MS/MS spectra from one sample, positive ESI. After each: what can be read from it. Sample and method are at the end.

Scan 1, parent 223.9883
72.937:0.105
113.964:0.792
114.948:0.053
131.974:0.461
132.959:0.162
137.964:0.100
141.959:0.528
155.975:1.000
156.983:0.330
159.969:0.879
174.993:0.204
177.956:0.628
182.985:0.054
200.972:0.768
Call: Likely inorganic or metal-containing ion. Confidence 0.80. RT 6.8 min.

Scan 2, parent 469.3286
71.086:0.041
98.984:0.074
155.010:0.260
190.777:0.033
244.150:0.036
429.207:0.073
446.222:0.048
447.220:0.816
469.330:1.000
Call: Ion formula probably C28H46NaO4+. Another ion of the same compound would help confirm this. RT 6.8 min.

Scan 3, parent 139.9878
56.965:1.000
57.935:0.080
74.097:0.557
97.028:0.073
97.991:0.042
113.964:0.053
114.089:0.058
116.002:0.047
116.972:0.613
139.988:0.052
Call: Likely inorganic or metal-containing ion. Confidence 0.80. RT 6.8 min.

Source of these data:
Organism: Rattus norvegicus
MS platform: maXis
Method: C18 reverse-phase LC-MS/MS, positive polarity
Material: feces
Dataset: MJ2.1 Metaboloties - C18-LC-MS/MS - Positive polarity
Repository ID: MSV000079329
